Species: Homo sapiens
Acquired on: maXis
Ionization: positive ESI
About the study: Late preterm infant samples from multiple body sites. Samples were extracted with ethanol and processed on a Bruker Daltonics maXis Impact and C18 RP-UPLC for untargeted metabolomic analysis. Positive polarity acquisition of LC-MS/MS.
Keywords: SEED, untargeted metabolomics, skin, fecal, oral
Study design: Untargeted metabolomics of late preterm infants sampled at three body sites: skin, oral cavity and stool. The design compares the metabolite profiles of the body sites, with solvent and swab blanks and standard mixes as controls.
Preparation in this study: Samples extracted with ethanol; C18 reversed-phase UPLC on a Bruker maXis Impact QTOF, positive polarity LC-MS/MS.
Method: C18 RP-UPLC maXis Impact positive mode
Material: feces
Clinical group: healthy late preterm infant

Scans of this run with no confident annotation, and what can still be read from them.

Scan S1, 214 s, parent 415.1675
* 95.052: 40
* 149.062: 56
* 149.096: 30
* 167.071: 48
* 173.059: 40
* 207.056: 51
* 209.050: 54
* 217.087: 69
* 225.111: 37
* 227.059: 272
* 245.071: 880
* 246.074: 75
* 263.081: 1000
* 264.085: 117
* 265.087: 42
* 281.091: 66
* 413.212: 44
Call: Ion formula probably C30H23O2+. Possibly formed in the source. Much of the strong signal is not assigned to this ion.

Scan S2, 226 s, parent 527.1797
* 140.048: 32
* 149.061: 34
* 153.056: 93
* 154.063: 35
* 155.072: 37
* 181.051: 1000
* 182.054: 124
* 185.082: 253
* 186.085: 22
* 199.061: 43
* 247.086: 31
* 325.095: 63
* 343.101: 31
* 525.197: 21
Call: Main product ions: 325.095 C15H17O8+, 199.061 C9H11O5+, 185.082 C9H13O4+, 181.051 C9H9O4+, 153.056 C8H9O3+. [M+H]+ of C24H30O13; a weak lead is COc1cc(C(=O)OCC2OC(Oc3cc(OC)c(OC)c(OC)c3)C(O)C(O)C2O)cc(OC)c1O or something close to it. Likely class: Tannins. Estimated probability 0.53.
Structure candidates for C24H30O13 [M+H]+, most likely first: COc1cc(C(=O)OCC2OC(Oc3cc(OC)c(OC)c(OC)c3)C(O)C(O)C2O)cc(OC)c1O 0.12; COc1cc(OC)c(OC2OC(COC(=O)c3cc(OC)c(O)c(OC)c3)C(O)C(O)C2O)c(OC)c1 (in silico) 0.04; not listed 0.84

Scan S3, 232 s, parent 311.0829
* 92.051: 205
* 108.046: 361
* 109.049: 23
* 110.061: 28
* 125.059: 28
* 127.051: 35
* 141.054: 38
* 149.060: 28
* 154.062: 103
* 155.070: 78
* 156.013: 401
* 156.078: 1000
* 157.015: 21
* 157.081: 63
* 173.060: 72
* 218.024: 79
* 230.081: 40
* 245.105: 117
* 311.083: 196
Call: Likely Sulfadimethoxine, COc1cc(NS(=O)(=O)c2ccc(N)cc2)nc(OC)n1 (C12H14N4O4S, [M+H]+). Likely class: Benzene and substituted derivatives. This scan alone may not settle the call. Estimated probability 0.73.
Structure candidates for C12H14N4O4S [M+H]+, most likely first: Sulfadimethoxine, COc1cc(NS(=O)(=O)c2ccc(N)cc2)nc(OC)n1 0.73; sulphamoprine, COc1cc(OC)nc(NS(=O)(=O)c2ccc(N)cc2)n1 0.08; Sulfadoxine, COc1ncnc(NS(=O)(=O)c2ccc(N)cc2)c1OC 0.05; not listed 0.14

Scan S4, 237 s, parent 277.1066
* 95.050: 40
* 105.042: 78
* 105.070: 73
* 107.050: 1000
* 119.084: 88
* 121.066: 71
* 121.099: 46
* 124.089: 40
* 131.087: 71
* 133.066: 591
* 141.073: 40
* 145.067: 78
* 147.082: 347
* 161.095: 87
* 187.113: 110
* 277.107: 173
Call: Ion formula probably C13H18NaO5+. This scan alone may not settle the call. Estimated probability 0.68.

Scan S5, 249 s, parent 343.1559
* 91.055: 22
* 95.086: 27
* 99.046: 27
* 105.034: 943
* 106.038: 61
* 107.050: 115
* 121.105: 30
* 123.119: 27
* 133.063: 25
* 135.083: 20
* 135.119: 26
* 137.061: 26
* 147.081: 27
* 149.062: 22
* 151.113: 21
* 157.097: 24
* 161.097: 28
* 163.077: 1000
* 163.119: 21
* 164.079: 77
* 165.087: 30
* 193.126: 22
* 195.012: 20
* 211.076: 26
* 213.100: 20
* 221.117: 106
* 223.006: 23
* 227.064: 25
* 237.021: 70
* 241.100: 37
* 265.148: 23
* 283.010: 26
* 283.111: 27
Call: Peaks explained: 221.117 C13H17O3+, 163.077 C10H11O2+, 107.050 C7H7O+, 105.034 C7H5O+. [M+H]+ of C20H22O5; best candidate, uncertain: Di(propylene glycol) dibenzoate, CC(COCC(C)OC(=O)c1ccccc1)OC(=O)c1ccccc1. Likely class: Benzene and substituted derivatives. Estimated probability 0.58.
Structure candidates for C20H22O5 [M+H]+, most likely first: Di(propylene glycol) dibenzoate, CC(COCC(C)OC(=O)c1ccccc1)OC(=O)c1ccccc1 0.58; 2-(2-benzoyloxypropoxy)propyl benzoate, CC(COC(=O)c1ccccc1)OCC(C)OC(=O)c1ccccc1 0.11; 3-(3-benzoyloxypropoxy)propyl benzoate, O=C(OCCCOCCCOC(=O)c1ccccc1)c1ccccc1 0.10; 2-(1-benzoyloxypropan-2-yloxy)propyl benzoate, CC(COC(=O)c1ccccc1)OC(C)COC(=O)c1ccccc1 0.09; not listed 0.12

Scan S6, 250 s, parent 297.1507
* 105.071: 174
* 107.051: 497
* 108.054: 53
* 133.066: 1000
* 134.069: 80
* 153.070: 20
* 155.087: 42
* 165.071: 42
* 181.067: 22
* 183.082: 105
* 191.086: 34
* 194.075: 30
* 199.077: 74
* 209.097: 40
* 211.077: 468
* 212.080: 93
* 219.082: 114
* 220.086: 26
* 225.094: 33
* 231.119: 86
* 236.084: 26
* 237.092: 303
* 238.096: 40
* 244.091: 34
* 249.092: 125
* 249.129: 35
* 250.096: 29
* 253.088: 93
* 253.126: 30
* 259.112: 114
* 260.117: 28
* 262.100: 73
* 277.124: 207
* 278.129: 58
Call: Ion formula probably C19H21O3+. This scan alone may not settle the call. Estimated probability 0.82.

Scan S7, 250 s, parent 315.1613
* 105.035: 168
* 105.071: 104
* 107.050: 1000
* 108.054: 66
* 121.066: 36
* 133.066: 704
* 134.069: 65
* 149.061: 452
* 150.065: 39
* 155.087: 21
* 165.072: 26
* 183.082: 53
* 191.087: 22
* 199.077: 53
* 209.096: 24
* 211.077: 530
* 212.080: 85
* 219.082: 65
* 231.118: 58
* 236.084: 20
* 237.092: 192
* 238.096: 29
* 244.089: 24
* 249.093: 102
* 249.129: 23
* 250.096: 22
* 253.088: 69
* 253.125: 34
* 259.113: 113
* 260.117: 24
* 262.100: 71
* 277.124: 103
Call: Ion formula probably C19H23O4+. Another ion of the same compound would help confirm this. Estimated probability 0.70.

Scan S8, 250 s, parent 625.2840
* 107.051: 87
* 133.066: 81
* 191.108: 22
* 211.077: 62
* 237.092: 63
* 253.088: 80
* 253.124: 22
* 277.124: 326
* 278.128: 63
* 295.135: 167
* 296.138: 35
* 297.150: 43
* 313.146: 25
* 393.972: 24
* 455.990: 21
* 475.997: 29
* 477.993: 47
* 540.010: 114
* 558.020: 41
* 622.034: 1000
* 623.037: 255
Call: The ion is C38H41O8+. This scan alone may not settle the call. Much of the strong signal is not assigned to this ion.

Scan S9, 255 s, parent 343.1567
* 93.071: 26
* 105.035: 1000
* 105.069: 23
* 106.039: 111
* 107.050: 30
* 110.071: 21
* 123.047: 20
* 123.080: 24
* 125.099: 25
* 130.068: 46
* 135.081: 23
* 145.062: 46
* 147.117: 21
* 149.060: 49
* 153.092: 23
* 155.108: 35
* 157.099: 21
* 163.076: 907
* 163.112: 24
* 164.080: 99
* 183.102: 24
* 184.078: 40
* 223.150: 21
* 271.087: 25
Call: Assigned ions: 163.076 C10H11O2+, 149.060 C9H9O2+, 105.035 C7H5O+. [M+H]+ of C20H22O5; best candidate, uncertain: Di(propylene glycol) dibenzoate, CC(COCC(C)OC(=O)c1ccccc1)OC(=O)c1ccccc1. Likely class: Benzene and substituted derivatives. Estimated probability 0.59.
Structure candidates for C20H22O5 [M+H]+, most likely first: Di(propylene glycol) dibenzoate, CC(COCC(C)OC(=O)c1ccccc1)OC(=O)c1ccccc1 0.59; 2-(2-benzoyloxypropoxy)propyl benzoate, CC(COC(=O)c1ccccc1)OCC(C)OC(=O)c1ccccc1 0.11; 3-(3-benzoyloxypropoxy)propyl benzoate, O=C(OCCCOCCCOC(=O)c1ccccc1)c1ccccc1 0.10; 2-(1-benzoyloxypropan-2-yloxy)propyl benzoate, CC(COC(=O)c1ccccc1)OC(C)COC(=O)c1ccccc1 0.09; not listed 0.11

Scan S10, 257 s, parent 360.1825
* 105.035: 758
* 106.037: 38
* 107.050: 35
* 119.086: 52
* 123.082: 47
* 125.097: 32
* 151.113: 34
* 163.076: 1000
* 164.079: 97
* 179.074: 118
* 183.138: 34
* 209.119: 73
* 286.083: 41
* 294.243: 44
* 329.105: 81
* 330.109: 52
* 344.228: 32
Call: Main product ions: 163.076 C10H11O2+, 105.035 C7H5O+. [M+NH4]+ of C20H22O5; best candidate, uncertain: Di(propylene glycol) dibenzoate, CC(COCC(C)OC(=O)c1ccccc1)OC(=O)c1ccccc1. Likely class: Benzene and substituted derivatives. Estimated probability 0.61.
Structure candidates for C20H22O5 [M+NH4]+, most likely first: Di(propylene glycol) dibenzoate, CC(COCC(C)OC(=O)c1ccccc1)OC(=O)c1ccccc1 0.61; 2-(2-benzoyloxypropoxy)propyl benzoate, CC(COC(=O)c1ccccc1)OCC(C)OC(=O)c1ccccc1 0.14; 2-(1-benzoyloxypropan-2-yloxy)propyl benzoate, CC(COC(=O)c1ccccc1)OC(C)COC(=O)c1ccccc1 0.06; 3-(3-benzoyloxypropoxy)propyl benzoate, O=C(OCCCOCCCOC(=O)c1ccccc1)c1ccccc1 0.04; not listed 0.15

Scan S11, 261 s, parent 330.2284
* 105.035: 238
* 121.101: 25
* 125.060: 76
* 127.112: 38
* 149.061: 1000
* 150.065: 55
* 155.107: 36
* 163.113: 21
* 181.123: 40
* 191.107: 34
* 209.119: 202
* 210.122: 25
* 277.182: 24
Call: Likely formula C17H28O5 ([M+NH4]+, ion C17H32NO5+). This scan alone may not settle the call. Estimated probability 0.70.

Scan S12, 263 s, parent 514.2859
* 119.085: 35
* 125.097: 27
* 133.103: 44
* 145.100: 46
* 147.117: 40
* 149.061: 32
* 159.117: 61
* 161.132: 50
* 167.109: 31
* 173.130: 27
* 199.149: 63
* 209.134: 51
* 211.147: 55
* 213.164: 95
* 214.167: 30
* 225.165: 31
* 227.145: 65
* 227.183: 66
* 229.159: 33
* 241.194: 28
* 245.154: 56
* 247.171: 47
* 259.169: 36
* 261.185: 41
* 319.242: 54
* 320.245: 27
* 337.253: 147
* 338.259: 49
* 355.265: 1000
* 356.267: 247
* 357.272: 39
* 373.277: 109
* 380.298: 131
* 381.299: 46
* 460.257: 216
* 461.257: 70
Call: Ion formula probably C26H44NO7S+. Likely class: Steroids and steroid derivatives. This scan alone may not settle the call. Estimated probability 0.84.

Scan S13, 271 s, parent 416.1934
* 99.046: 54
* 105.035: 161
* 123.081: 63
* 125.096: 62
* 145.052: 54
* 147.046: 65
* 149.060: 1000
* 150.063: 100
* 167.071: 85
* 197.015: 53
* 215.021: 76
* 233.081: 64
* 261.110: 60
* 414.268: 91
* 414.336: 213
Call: Ion formula probably C19H30NO9+. Estimated probability 0.67.
Structure candidates for C19H26O9 [M+NH4]+, most likely first: O=C(O)CCC(=O)OCCOCCOCCOCCOC(=O)c1ccccc1 (in silico) 0.17; not listed 0.83

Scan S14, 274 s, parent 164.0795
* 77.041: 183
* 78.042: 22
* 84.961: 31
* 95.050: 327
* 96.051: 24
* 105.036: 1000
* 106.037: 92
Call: Likely formula C10H10O2 ([M+H]+, ion C10H11O2+). The selected precursor is its M+1 isotope peak. Estimated probability 0.72.

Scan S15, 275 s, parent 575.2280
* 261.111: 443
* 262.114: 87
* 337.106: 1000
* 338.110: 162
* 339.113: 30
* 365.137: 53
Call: Ion formula probably C31H36NaO9+. Estimated probability 0.60.

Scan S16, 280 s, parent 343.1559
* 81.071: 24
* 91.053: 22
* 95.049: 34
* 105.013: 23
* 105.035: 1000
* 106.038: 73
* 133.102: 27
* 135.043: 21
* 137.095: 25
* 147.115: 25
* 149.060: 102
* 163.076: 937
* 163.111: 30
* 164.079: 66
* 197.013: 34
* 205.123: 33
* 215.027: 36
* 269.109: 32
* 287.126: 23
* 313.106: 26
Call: Fragment formulas: 163.076 C10H11O2+, 149.060 C9H9O2+, 105.035 C7H5O+. [M+H]+ of C20H22O5; best candidate, uncertain: Di(propylene glycol) dibenzoate, CC(COCC(C)OC(=O)c1ccccc1)OC(=O)c1ccccc1. Likely class: Benzene and substituted derivatives. Estimated probability 0.59.
Structure candidates for C20H22O5 [M+H]+, most likely first: Di(propylene glycol) dibenzoate, CC(COCC(C)OC(=O)c1ccccc1)OC(=O)c1ccccc1 0.59; 2-(2-benzoyloxypropoxy)propyl benzoate, CC(COC(=O)c1ccccc1)OCC(C)OC(=O)c1ccccc1 0.11; 3-(3-benzoyloxypropoxy)propyl benzoate, O=C(OCCCOCCCOC(=O)c1ccccc1)c1ccccc1 0.10; 2-(1-benzoyloxypropan-2-yloxy)propyl benzoate, CC(COC(=O)c1ccccc1)OC(C)COC(=O)c1ccccc1 0.09; not listed 0.11
